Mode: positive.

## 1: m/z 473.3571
[119.0877, 7] [121.1013, 7](C9H13+) [127.1118, 7](C8H15O+) [135.1168, 10](C10H15+) [136.1259, 8] [137.1281, 5] [139.1103, 5](C9H15O+) [139.1351, 6] [147.0827, 7] [147.1165, 7](C11H15+)
[149.1327, 10](C11H17+) [165.0910, 20](C10H13O2+) [173.1249, 6] [187.1468, 6](C14H19+) [201.1329, 8] [201.1734, 6] [215.1409, 20](C15H19O+) [217.1858, 9] [221.1487, 10] [233.1532, 36](C15H21O2+)
[409.3845, 6] [437.3441, 36](C30H45O2+ (2 H2O lost)) [438.3450, 12] [455.3559, 97](C30H47O3+ (H2O lost)) [456.3678, 26] [457.3559, 7] [471.3426, 6] [473.3612, 100](C30H49O4+ (precursor))
ID: Ion formula probably C30H49O4+. A better scan would help confirm this. Confidence 0.83. RT 15.7 min.

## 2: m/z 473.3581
[81.0692, 6](C6H9+) [95.0881, 9] [107.1012, 6] [109.0988, 14] [127.1110, 6](C8H15O+) [133.1014, 10](C10H13+) [135.1151, 8](C10H15+) [137.1292, 5] [149.1347, 7] [161.0961, 6](C11H13O+)
[161.1265, 9] [165.0904, 23](C10H13O2+) [175.1529, 6] [177.1838, 7] [187.1456, 11] [189.1534, 6] [215.1420, 20](C15H19O+) [215.1864, 7] [217.1972, 12](C16H25+) [219.2182, 5]
[221.1529, 11](C14H21O2+) [233.1534, 30](C15H21O2+) [235.1960, 7] [437.3415, 29](C30H45O2+ (2 H2O lost)) [438.3434, 10] [455.3505, 73](C30H47O3+ (H2O lost)) [456.3578, 28] [473.3643, 100](C30H49O4+ (precursor))
ID: Ion formula probably C30H49O4+. Confidence 0.84. RT 15.7 min.

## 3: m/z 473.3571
[81.0671, 8] [95.0840, 6](C7H11+) [107.0838, 8](C8H11+) [109.1028, 12](C8H13+) [123.1178, 9](C9H15+) [127.1101, 7](C8H15O+) [133.1018, 7](C10H13+) [135.1160, 13](C10H15+) [147.0756, 6] [149.1338, 8](C11H17+)
[165.0918, 21](C10H13O2+) [166.0953, 10] [175.1423, 8] [201.1256, 6](C14H17O+) [215.1422, 20](C15H19O+) [216.1523, 5] [217.1945, 13](C16H25+) [219.1417, 7] [221.1544, 6](C14H21O2+) [233.1564, 27]
[420.3201, 5] [437.3442, 24](C30H45O2+ (2 H2O lost)) [438.3423, 11] [455.3542, 88](C30H47O3+ (H2O lost)) [456.3545, 18] [457.3769, 5] [471.3369, 6] [473.3607, 100](C30H49O4+ (precursor))
ID: Ion formula probably C30H49O4+. A better scan would help confirm this. Confidence 0.83. RT 15.7 min.

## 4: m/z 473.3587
[95.0873, 18](C7H11+) [109.1019, 18](C8H13+) [121.1031, 16] [135.1218, 11] [147.0800, 15](C10H11O+) [149.0932, 11] [149.1330, 13](C11H17+) [161.1328, 8](C12H17+) [163.1529, 8] [165.0914, 29](C10H13O2+)
[167.1069, 8](C10H15O2+) [177.1641, 8](C13H21+) [187.1471, 14](C14H19+) [189.1595, 12] [203.1449, 10](C14H19O+) [215.1419, 30](C15H19O+) [216.1555, 11] [217.1642, 14] [217.1978, 13] [221.1535, 17](C14H21O2+)
[233.1532, 44](C15H21O2+) [234.1625, 9] [427.3501, 9] [437.3453, 37](C30H45O2+ (2 H2O lost)) [438.3493, 21] [455.3568, 100](C30H47O3+ (H2O lost)) [456.3551, 50] [457.3634, 13]
ID: Ion formula probably C30H49O4+. Confidence 0.58. RT 15.7 min.

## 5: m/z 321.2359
[69.0696, 22](C5H9+) [79.0532, 20] [81.0696, 100](C6H9+) [83.0492, 38](C5H7O+) [93.0705, 67](C7H9+) [95.0859, 77](C7H11+) [105.0705, 53](C8H9+) [107.0858, 78](C8H11+) [109.0649, 23](C7H9O+) [109.1008, 79](C8H13+)
[111.0813, 20](C7H11O+) [119.0849, 57](C9H11+) [121.1011, 60](C9H13+) [123.1166, 38](C9H15+) [131.0865, 30](C10H11+) [133.1011, 42](C10H13+) [135.1168, 61](C10H15+) [137.0959, 26](C9H13O+) [145.1022, 45](C11H13+) [147.1177, 34](C11H15+)
[149.0961, 25](C10H13O+) [149.1323, 28](C11H17+) [159.1164, 31](C12H15+) [161.1324, 55](C12H17+) [163.1108, 30] [175.1482, 29](C13H19+) [201.1652, 66](C15H21+) [267.2099, 21]
ID: Ion formula probably C18H34NaO3+. The call may need more than this one scan. Confidence 0.51. RT 16.8 min.

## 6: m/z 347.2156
[69.0690, 7](C5H9+) [105.0707, 7](C8H9+) [117.0710, 12](C9H9+) [123.0797, 3] [131.0839, 7](C10H11+) [135.0430, 3] [143.0863, 3] [149.0586, 18](C9H9O2+) [159.0807, 3] [161.0604, 12](C10H9O2+)
[163.0757, 18](C10H11O2+) [175.0733, 7](C11H11O2+) [189.0924, 3] [217.0861, 8](C13H13O3+) [231.1256, 6] [297.1887, 10] [298.1888, 3] [329.2119, 100](C21H29O3+ (H2O lost)) [330.2149, 23]
ID: Ion formula probably C21H31O4+. Confidence 0.79. RT 17.1 min.

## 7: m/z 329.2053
[69.0704, 100](C5H9+) [81.0675, 24] [91.0549, 36](C7H7+) [105.0343, 19](C7H5O+) [105.0710, 46](C8H9+) [117.0686, 36](C9H9+) [129.0692, 42](C10H9+) [131.0495, 55](C9H7O+) [131.0857, 66](C10H11+) [142.0784, 21]
[143.0878, 34] [144.0889, 40] [145.0660, 27](C10H9O+) [149.0606, 87](C9H9O2+) [157.0639, 26](C11H9O+) [160.0836, 25] [163.0767, 81](C10H11O2+) [171.0843, 33] [171.1178, 20](C13H15+) [175.0753, 19](C11H11O2+)
[185.0989, 22] [213.0906, 21](C14H13O2+) [213.1298, 25] [217.0867, 23](C13H13O3+) [219.1034, 47](C13H15O3+) [220.1046, 21] [245.1185, 30](C15H17O3+ (C6H12 lost)) [297.1872, 39](C20H25O2+ (CH4O lost))
ID: Ion formula probably C21H29O3+. Confidence 0.73. RT 17.1 min.

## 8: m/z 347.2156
[69.0705, 7](C5H9+) [91.0538, 4] [105.0703, 4](C8H9+) [117.0700, 14](C9H9+) [131.0864, 6](C10H11+) [135.0434, 6](C8H7O2+) [149.0607, 12](C9H9O2+) [161.0588, 11](C10H9O2+) [163.0746, 19](C10H11O2+) [164.0810, 3]
[175.0749, 7](C11H11O2+) [203.0717, 5](C12H11O3+) [217.0865, 11](C13H13O3+) [227.1066, 3] [241.1271, 3] [297.1833, 10](C20H25O2+ (CH6O2 lost)) [329.2097, 100](C21H29O3+ (H2O lost)) [330.2156, 21]
ID: Ion formula probably C21H31O4+. Confidence 0.79. RT 17.1 min.

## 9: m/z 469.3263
[95.0836, 14](C7H11+) [119.0863, 10](C9H11+) [121.1015, 13](C9H13+) [145.1017, 17](C11H13+) [147.1155, 15](C11H15+) [163.1511, 12] [173.1282, 14] [175.1490, 20](C13H19+) [187.1476, 27](C14H19+) [189.1618, 32](C14H21+)
[201.1667, 28] [203.1454, 12] [203.1769, 17](C15H23+) [205.1565, 26](C14H21O+) [215.1806, 15](C16H23+) [219.1727, 23](C15H23O+) [229.1982, 11] [231.1701, 18] [245.1862, 12] [247.1755, 10]
[249.1469, 11](C15H21O3+) [259.1673, 18](C17H23O2+) [407.3307, 35](C29H43O+ (CH2O3 lost)) [423.3240, 11](C29H43O2+ (CH2O2 lost)) [425.3481, 36] [435.3257, 19] [453.3372, 11] [469.3305, 100]
ID: Ion formula probably C30H45O4+. A better scan would help confirm this. Confidence 0.76. RT 17.4 min.

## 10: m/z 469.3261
[107.0852, 3](C8H11+) [119.0872, 3](C9H11+) [145.1024, 2](C11H13+) [147.1145, 2] [163.1510, 2] [173.1328, 2](C13H17+) [175.1470, 3](C13H19+) [177.1601, 3] [179.1085, 2](C11H15O2+) [187.1491, 3](C14H19+)
[189.1640, 7](C14H21+) [205.1583, 5](C14H21O+) [207.1811, 3] [215.1802, 2](C16H23+) [217.1594, 6](C15H21O+) [219.1743, 2](C15H23O+) [233.1603, 5] [234.1561, 2] [235.1702, 6](C15H23O2+) [271.1984, 2]
[405.3217, 3] [407.3246, 3] [423.3244, 12](C29H43O2+ (CH2O2 lost)) [424.3258, 2] [425.3350, 3] [451.3128, 2] [453.3298, 2] [469.3304, 100](C30H45O4+ (precursor))
ID: Ion formula probably C30H45O4+. Confidence 0.66. RT 17.4 min.

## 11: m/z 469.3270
[95.0849, 7](C7H11+) [121.1014, 3](C9H13+) [133.0998, 2](C10H13+) [163.1491, 2](C12H19+) [173.1318, 3](C13H17+) [175.1546, 3] [177.1628, 4](C13H21+) [179.1058, 2](C11H15O2+) [187.1494, 6](C14H19+) [189.1636, 8](C14H21+)
[191.1402, 3] [191.1786, 3](C14H23+) [199.1503, 3](C15H19+) [201.1640, 5](C15H21+) [203.1844, 2] [205.1563, 4](C14H21O+) [217.1591, 5](C15H21O+) [219.1697, 2] [233.1526, 4](C15H21O2+) [235.1727, 4]
[405.3150, 6](C29H41O+ (CH2O2 + H2O lost)) [407.3312, 3](C29H43O+ (CH2O3 lost)) [423.3248, 10](C29H43O2+ (CH2O2 lost)) [424.3295, 3] [425.3380, 3](C29H45O2+ (CO2 lost)) [451.3135, 3] [452.3113, 2] [469.3298, 100](C30H45O4+ (precursor))
ID: Ion formula probably C30H45O4+. Confidence 0.80. RT 17.5 min.

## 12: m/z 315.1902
[67.0538, 19](C5H7+) [81.0682, 11](C6H9+) [109.1005, 100](C8H13+) [110.1047, 6] [111.0481, 4] [121.1267, 4] [161.0970, 4] [165.0657, 4] [171.0744, 5] [187.0787, 6]
[189.0899, 7](C12H13O2+) [190.0916, 4] [207.0991, 17](C12H15O3+) [209.1466, 4] [212.0764, 4] [213.1030, 4] [217.1978, 5] [231.1022, 8](C14H15O3+ (C6H12 lost)) [313.1806, 4] [315.1880, 6]
ID: Ion formula probably C20H27O3+. Confidence 0.79. RT 17.7 min.

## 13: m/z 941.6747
[407.3328, 4] [453.3383, 21] [454.3430, 9] [471.3460, 100](C30H47O4+) [472.3518, 31] [473.3494, 5] [941.6782, 8](C60H93O8+ (precursor))
ID: The ion is C60H93O8+. A better scan would help confirm this. Confidence 0.96. RT 19.6 min.
Ranked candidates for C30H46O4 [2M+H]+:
enoxolone, CC1(C(=O)O)CCC2(C)CCC3(C)C(=CC(=O)C4C5(C)CCC(O)C(C)(C)C5CCC43C)C2C1 (0.30)
Camaldulenic acid, CC1(C)CCC2(C(=O)O)CCC3(C)C(=C2C1)C=CC1C2(C)CC(O)C(O)C(C)(C)C2CCC13C (0.05)
Virgatic acid, CC1(C)CCC2(C(=O)O)CCC3(C)C(=CCC4C5(C)C(=O)CC(O)C(C)(C)C5CCC43C)C2C1 (0.04)
none of these (0.61)

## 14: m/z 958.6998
[407.3320, 3] [453.3203, 5](C26H45O6+) [471.3475, 100](C30H47O4+) [472.3480, 37] [473.3606, 5](C30H49O4+) [488.3741, 29](C30H50NO4+) [489.3682, 11](C34H49O2+) [941.6752, 21] [942.6727, 16](C59H92NO8+ (CH4 lost)) [943.6851, 7]
ID: Ion formula probably C60H96NO8+. Another ion of the same compound would help confirm this. Confidence 0.63. RT 19.6 min.

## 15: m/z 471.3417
[95.0859, 31](C7H11+) [119.0849, 27](C9H11+) [145.1011, 22](C11H13+) [149.1320, 20](C11H17+) [163.1496, 33](C12H19+) [175.1483, 42](C13H19+) [177.1619, 38](C13H21+) [187.1466, 59](C14H19+) [189.1649, 53](C14H21+) [191.1795, 30](C14H23+)
[193.1600, 35](C13H21O+) [201.1633, 99](C15H21+) [202.1680, 18] [203.1789, 29](C15H23+) [215.1808, 46](C16H23+) [219.1765, 60](C15H23O+) [231.1747, 20](C16H23O+) [235.1703, 21](C15H23O2+) [247.1710, 33](C16H23O2+) [261.1863, 30](C17H25O2+)
[389.3218, 22](C29H41+ (CH6O4 lost)) [407.3335, 100](C29H43O+ (CH2O2 + H2O lost)) [408.3366, 43] [409.3386, 18] [425.3403, 19](C29H45O2+ (CH2O2 lost)) [435.3245, 41](C30H43O2+ (2 H2O lost)) [453.3386, 92](C30H45O3+ (H2O lost)) [454.3380, 33]
ID: Ion C30H47O4+, likely [M+H]+ of C30H46O4; structure open. Class: Prenol lipids. A better scan would help confirm this. Confidence 0.75. RT 19.6 min.
Ranked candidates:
CC1(C)CCC2(C(=O)O)CCC3(C)C(=CCC4C5(C)CCC(=O)C(C)(CO)C5CCC43C)C2C1 as [M+H]+ (0.07)
C=C(C)C1CCC2(C(=O)O)CCC3(C)C(CCC4C5(C)CCC(=O)C(C)(C)C5C(O)CC43C)C12 as [M+H]+ (0.06)
Asiatic Acid, CC1CCC2(C(=O)O)CCC3(C)C(=CCC4C5(C)CC(O)C(O)C(C)(CO)C5CCC43C)C2C1C as [M+H-H2O]+ (0.03)
none of these (0.84)

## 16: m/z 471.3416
[95.0851, 38](C7H11+) [109.1004, 25](C8H13+) [119.0858, 21](C9H11+) [145.1012, 19](C11H13+) [149.1335, 19](C11H17+) [161.1327, 21](C12H17+) [163.1487, 33](C12H19+) [175.1485, 38](C13H19+) [177.1622, 32](C13H21+) [187.1487, 51](C14H19+)
[189.1643, 41](C14H21+) [191.1798, 21](C14H23+) [193.1607, 20](C13H21O+) [201.1651, 90](C15H21+) [203.1806, 32](C15H23+) [213.1630, 22](C16H21+) [215.1780, 55](C16H23+) [219.1741, 66](C15H23O+) [227.1831, 19] [233.1907, 20](C16H25O+)
[247.1697, 45](C16H23O2+) [261.1834, 35](C17H25O2+) [389.3248, 21] [407.3306, 100](C29H43O+ (CH2O2 + H2O lost)) [408.3334, 34] [435.3293, 35](C30H43O2+ (2 H2O lost)) [453.3370, 99](C30H45O3+ (H2O lost)) [454.3405, 36]
ID: Ion C30H47O4+, likely [M+H]+ of C30H46O4; structure open. Class: Prenol lipids. Confidence 0.80. RT 19.6 min.
Ranked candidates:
CC1(C)CCC2(C(=O)O)CCC3(C)C(=CCC4C5(C)CCC(=O)C(C)(CO)C5CCC43C)C2C1 as [M+H]+ (0.08)
C=C(C)C1CCC2(C(=O)O)CCC3(C)C(CCC4C5(C)CCC(=O)C(C)(C)C5C(O)CC43C)C12 as [M+H]+ (0.07)
Asiatic Acid, CC1CCC2(C(=O)O)CCC3(C)C(=CCC4C5(C)CC(O)C(O)C(C)(CO)C5CCC43C)C2C1C as [M+H-H2O]+ (0.03)
none of these (0.82)

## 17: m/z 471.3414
[95.0860, 35](C7H11+) [109.1026, 21](C8H13+) [119.0858, 17](C9H11+) [121.1006, 16](C9H13+) [145.0991, 16] [163.1468, 28](C12H19+) [175.1465, 41](C13H19+) [177.1623, 23](C13H21+) [187.1486, 46](C14H19+) [189.1623, 48](C14H21+)
[191.1811, 17](C14H23+) [193.1590, 28](C13H21O+) [201.1634, 70](C15H21+) [202.1682, 18] [203.1780, 22](C15H23+) [213.1647, 20](C16H21+) [215.1805, 40](C16H23+) [219.1756, 60](C15H23O+) [235.1690, 22](C15H23O2+) [247.1686, 35](C16H23O2+)
[261.1855, 36](C17H25O2+) [389.3206, 21](C29H41+ (CH6O4 lost)) [407.3318, 100](C29H43O+ (CH2O2 + H2O lost)) [408.3340, 35] [425.3427, 18](C29H45O2+ (CH2O2 lost)) [435.3261, 30](C30H43O2+ (2 H2O lost)) [453.3364, 88](C30H45O3+ (H2O lost)) [454.3399, 29]
ID: Ion C30H47O4+, likely [M+H]+ of C30H46O4; structure open. Class: Prenol lipids. Confidence 0.80. RT 19.6 min.
Ranked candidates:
CC1(C)CCC2(C(=O)O)CCC3(C)C(=CCC4C5(C)CCC(=O)C(C)(CO)C5CCC43C)C2C1 as [M+H]+ (0.08)
C=C(C)C1CCC2(C(=O)O)CCC3(C)C(CCC4C5(C)CCC(=O)C(C)(C)C5C(O)CC43C)C12 as [M+H]+ (0.07)
Asiatic Acid, CC1CCC2(C(=O)O)CCC3(C)C(=CCC4C5(C)CC(O)C(O)C(C)(CO)C5CCC43C)C2C1C as [M+H-H2O]+ (0.03)
none of these (0.82)

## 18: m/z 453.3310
[107.0850, 34](C8H11+) [109.0983, 16] [119.0870, 16](C9H11+) [121.1002, 30](C9H13+) [133.1002, 21](C10H13+) [145.1015, 18](C11H13+) [149.1343, 29] [163.1125, 35](C11H15O+) [163.1511, 19] [175.1495, 33](C13H19+)
[177.1632, 17](C13H21+) [187.1486, 41](C14H19+) [189.1626, 45](C14H21+) [191.1830, 22] [201.1662, 98] [203.1855, 19] [205.1594, 69](C14H21O+) [215.1778, 17](C16H23+) [219.1751, 100](C15H23O+) [220.1763, 19]
[229.1886, 15] [235.1751, 35] [247.1689, 46](C16H23O2+) [248.1672, 16] [407.3344, 48](C29H43O+ (CH2O2 lost)) [408.3266, 21] [435.3300, 26](C30H43O2+ (H2O lost)) [453.3354, 24](C30H45O3+ (precursor))
ID: The ion is C30H45O3+. A better scan would help confirm this. Confidence 0.97. RT 20.1 min.

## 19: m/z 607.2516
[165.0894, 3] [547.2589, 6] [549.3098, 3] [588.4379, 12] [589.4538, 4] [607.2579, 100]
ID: Ion formula probably C32H40NaO10+. RT 20.4 min.

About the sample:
Sample origin: Eremophila platycalyx
Acquired on: micrOTOF-Q II
Phylogenetic clade: h11
Setting: eremean
Material: leaf extract
Study: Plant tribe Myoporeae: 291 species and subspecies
